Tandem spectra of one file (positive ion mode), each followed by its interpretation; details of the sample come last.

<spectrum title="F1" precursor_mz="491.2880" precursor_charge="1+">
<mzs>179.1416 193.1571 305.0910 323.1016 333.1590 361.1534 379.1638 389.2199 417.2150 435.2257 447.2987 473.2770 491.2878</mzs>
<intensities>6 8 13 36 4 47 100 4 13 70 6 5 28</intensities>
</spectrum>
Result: Ion C28H44O5P+, likely [M+H]+ of C28H43O5P; structure open. RT 20.5 min.
Annotated peaks: 179.1416 C12H19O+; 193.1571 C13H21O+; 305.0910 C16H18O4P+ (C12H26O lost); 323.1016 C16H20O5P+ (C12H24 lost); 361.1534 C20H26O4P+ (C8H18O lost); 379.1638 C20H28O5P+ (C8H16 lost); 389.2199 C23H34O3P+ (C5H10O2 lost); 417.2150 C24H34O4P+ (C4H10O lost); 435.2257 C24H36O5P+ (C4H8 lost); 447.2987 C27H44O3P+ (CO2 lost); 473.2770 C28H42O4P+ (H2O lost); 491.2878 C28H44O5P+ precursor

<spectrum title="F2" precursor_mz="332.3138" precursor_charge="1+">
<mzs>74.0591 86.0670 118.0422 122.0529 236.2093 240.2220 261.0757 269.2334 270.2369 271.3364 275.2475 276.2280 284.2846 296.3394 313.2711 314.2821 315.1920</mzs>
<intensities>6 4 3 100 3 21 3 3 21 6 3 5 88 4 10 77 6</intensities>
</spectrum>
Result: Best ion formula, uncertain: C19H42NO3+. A better scan would help confirm this. RT 20.5 min.

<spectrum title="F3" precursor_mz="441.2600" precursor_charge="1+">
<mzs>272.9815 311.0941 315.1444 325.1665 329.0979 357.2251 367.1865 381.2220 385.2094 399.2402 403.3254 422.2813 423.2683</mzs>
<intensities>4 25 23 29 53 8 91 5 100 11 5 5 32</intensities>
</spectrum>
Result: The ion is C27H37O5+. A better scan would help confirm this. Much of the strong signal is not assigned to this ion. RT 20.5 min.

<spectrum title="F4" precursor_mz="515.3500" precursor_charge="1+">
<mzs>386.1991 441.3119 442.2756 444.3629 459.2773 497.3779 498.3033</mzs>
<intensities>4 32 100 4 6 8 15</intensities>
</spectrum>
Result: Best ion formula, uncertain: C31H48NO5+. What was isolated is the M+1 isotope of that ion. RT 20.5 min.

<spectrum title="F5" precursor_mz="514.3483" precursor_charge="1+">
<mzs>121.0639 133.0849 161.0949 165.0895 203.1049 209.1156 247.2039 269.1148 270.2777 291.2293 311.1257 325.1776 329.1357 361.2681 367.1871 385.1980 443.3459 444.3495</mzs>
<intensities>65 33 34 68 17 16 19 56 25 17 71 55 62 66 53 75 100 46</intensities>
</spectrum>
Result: Best ion formula, uncertain: C31H48NO5+. RT 20.6 min.
Annotated peaks: 121.0639 C8H9O+; 161.0949 C11H13O+; 165.0895 C10H13O2+; 203.1049 C13H15O2+; 209.1156 C12H17O3+; 247.2039 C17H27O+; 269.1148 C17H17O3+; 270.2777 C17H36NO+; 291.2293 C19H31O2+; 325.1776 C21H25O3+ (C10H23NO2 lost); 329.1357 C19H21O5+ (C12H27N lost); 385.1980 C23H29O5+ (C8H19N lost)

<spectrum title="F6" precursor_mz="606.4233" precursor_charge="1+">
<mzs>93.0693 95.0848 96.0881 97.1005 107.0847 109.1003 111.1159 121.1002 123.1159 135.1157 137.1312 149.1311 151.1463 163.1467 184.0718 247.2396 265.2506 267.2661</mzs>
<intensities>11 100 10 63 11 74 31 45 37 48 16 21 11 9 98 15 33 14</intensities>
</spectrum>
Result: Small ions: 163.1467 C12H19+, 149.1311 C11H17+, 137.1312 C10H17+, 135.1157 C10H15+, 123.1159 C9H15+, 121.1002 C9H13+, 111.1159 C8H15+, 109.1003 C8H13+, 107.0847 C8H11+, 97.1005 C7H13+, 95.0848 C7H11+, 93.0693 C7H9+. Candidate ion formulas, none certain: C35H61NO5P+, score 0.22. RT 20.7 min.

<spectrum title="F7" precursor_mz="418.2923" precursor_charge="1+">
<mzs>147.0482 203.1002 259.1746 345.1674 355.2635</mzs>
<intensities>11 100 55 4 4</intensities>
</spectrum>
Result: The ion is C25H40NO4+. A better scan would help confirm this. Much of the strong signal is not assigned to this ion. RT 20.8 min.

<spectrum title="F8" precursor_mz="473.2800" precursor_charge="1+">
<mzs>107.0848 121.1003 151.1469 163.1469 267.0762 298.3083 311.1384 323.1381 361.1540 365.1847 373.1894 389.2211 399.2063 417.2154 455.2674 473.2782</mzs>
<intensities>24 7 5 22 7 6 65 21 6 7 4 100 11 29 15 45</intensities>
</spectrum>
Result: Small ions: 163.1469 C12H19+, 151.1469 C11H19+, 121.1003 C9H13+, 107.0848 C8H11+. RT 21.1 min.

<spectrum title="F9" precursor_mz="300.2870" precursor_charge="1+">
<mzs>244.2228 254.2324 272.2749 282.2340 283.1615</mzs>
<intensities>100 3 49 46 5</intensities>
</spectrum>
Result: The ion is C18H38NO2+. Much of the strong signal is not assigned to this ion. RT 21.2 min.

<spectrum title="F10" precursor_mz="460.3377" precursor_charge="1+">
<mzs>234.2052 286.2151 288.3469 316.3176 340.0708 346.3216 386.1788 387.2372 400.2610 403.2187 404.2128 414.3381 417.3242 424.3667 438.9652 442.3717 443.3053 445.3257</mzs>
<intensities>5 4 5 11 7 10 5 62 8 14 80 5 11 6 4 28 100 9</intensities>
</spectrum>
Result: Best ion formula, uncertain: C28H46NO4+. RT 21.3 min.

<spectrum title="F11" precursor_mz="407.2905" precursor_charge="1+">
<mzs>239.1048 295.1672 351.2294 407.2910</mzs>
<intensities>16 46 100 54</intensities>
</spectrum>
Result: Best ion formula, uncertain: C28H39O2+. RT 21.3 min.
Chance of each structure for C28H38O2 [M+H]+: CC(C)(C)c1cc2c(c(-c3c(O)c(C(C)(C)C)cc4c3CCCC4)c1O)CCCC2 0.26; CC(C)=CC1=CC(=C2C=C(C(C)(C)C)C(=O)C(C(C)(C)C)=C2)C=C(C(C)(C)C)C1=O 0.05; CC(C)C1=CC(=C=C2C=C(C(C)(C)C)C(=O)C(C(C)(C)C)=C2)C=C(C(C)(C)C)C1=O (in silico) 0.03; something else 0.66
Annotated peaks: 239.1048 C16H15O2+ (C12H24 lost); 295.1672 C20H23O2+ (C8H16 lost); 351.2294 C24H31O2+ (C4H8 lost); 407.2910 C28H39O2+ precursor

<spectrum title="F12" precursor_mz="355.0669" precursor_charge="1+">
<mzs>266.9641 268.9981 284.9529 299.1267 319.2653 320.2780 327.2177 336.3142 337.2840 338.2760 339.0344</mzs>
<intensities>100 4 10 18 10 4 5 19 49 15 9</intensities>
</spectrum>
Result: Likely siloxane background ion. A better scan would help confirm this. RT 21.4 min.

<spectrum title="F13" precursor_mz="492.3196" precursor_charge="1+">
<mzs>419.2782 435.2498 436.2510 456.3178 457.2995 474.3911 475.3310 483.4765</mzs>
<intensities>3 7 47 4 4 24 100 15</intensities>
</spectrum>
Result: Best ion formula, uncertain: C28H47NO4P+. This ion alone may not settle the call. Much of the strong signal is not assigned to this ion. RT 21.6 min.

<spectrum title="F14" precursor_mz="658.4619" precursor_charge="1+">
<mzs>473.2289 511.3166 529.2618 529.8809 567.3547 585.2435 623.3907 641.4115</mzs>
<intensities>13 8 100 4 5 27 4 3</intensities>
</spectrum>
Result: The ion is C39H64NO7+. A better scan would help confirm this. Much of the strong signal is not assigned to this ion. RT 21.7 min.

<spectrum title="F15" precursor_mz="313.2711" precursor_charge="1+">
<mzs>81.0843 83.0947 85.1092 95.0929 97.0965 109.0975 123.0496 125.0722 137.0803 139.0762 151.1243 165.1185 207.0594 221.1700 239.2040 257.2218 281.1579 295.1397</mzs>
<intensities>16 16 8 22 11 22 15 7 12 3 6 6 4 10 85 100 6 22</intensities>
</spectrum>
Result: The ion is C19H37O3+. A better scan would help confirm this. Much of the strong signal is not assigned to this ion. RT 21.8 min.

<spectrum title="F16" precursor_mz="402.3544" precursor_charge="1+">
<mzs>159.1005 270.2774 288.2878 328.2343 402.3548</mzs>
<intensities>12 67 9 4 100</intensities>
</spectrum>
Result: Best ion formula, uncertain: C23H48NO4+. RT 21.8 min.
Annotated peaks: 159.1005 C8H15O3+; 270.2774 C17H36NO+ (C6H12O3 lost); 288.2878 C17H38NO2+ (C6H10O2 lost); 402.3548 C23H48NO4+ precursor

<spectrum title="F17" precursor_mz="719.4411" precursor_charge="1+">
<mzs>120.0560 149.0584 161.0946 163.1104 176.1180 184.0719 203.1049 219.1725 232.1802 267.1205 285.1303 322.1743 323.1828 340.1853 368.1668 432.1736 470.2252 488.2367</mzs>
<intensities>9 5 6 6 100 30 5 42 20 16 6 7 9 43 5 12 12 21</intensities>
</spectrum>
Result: Small ions: 163.1104 C11H15O+. Candidate ion formulas, none certain: C39H63N2O10+, score 0.19. RT 21.9 min.

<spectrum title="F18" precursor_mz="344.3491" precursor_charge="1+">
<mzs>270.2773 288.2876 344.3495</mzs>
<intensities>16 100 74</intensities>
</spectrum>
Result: Best ion formula, uncertain: C21H46NO2+. RT 21.9 min.
Annotated peaks: 270.2773 C17H36NO+ (C4H10O lost); 288.2876 C17H38NO2+ (C4H8 lost); 344.3495 C21H46NO2+ precursor

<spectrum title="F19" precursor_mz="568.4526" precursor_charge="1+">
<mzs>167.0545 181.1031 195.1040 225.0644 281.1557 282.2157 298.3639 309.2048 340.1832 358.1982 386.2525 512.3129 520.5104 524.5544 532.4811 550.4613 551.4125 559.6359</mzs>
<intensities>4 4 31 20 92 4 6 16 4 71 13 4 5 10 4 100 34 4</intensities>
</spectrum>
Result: Best ion formula, uncertain: C33H62NO6+. A better scan would help confirm this. RT 22.0 min.

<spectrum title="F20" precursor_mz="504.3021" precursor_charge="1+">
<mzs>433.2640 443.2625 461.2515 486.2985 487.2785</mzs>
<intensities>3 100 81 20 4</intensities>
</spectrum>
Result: The ion is C23H48NNaO7P+. A better scan would help confirm this. RT 22.0 min.

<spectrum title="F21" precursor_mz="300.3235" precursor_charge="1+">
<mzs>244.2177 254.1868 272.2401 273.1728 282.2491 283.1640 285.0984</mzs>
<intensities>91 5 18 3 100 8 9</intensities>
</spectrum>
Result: The ion is C19H42NO+. A better scan would help confirm this. RT 22.2 min.

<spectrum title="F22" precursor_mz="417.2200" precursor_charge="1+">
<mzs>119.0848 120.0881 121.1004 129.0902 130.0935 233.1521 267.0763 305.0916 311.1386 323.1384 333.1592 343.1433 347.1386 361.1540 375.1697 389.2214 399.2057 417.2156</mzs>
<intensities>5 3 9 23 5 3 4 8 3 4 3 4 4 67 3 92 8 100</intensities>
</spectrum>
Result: Small ions: 129.0902 C7H13O2+, 121.1004 C9H13+, 119.0848 C9H11+. RT 22.2 min.

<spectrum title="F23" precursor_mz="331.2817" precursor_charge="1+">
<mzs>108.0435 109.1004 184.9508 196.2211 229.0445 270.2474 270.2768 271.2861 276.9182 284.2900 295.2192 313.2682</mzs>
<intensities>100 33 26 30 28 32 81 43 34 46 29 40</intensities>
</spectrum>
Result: Best ion formula, uncertain: C19H39O4+. RT 22.2 min.

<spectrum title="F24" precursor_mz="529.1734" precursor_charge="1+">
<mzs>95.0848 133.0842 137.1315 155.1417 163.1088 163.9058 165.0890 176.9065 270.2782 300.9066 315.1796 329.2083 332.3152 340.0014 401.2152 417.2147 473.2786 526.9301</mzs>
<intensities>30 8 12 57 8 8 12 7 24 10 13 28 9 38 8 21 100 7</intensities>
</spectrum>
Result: Small ions: 155.1417 C10H19O+, 137.1315 C10H17+, 95.0848 C7H11+. RT 22.2 min.

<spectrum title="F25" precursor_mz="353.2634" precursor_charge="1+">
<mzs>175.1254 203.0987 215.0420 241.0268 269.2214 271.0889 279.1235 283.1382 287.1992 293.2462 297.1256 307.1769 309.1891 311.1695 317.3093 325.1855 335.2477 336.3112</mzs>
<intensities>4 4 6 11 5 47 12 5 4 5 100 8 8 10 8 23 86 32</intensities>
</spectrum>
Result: Best ion formula, uncertain: C19H38NaO4+. This ion alone may not settle the call. RT 22.3 min.

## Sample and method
Source: Homo sapiens
MS platform: LTQ Orbitrap Velos
Preparation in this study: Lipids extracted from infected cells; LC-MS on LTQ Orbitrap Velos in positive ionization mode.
Sample: material: cells; time: 36 h post-infection; method: lipidomics, positive ionization, LTQ Orbitrap Velos; strain: 2B4; treatment: icSARS-CoV delta ORF6 mutant infection; dose: MOI 5
Data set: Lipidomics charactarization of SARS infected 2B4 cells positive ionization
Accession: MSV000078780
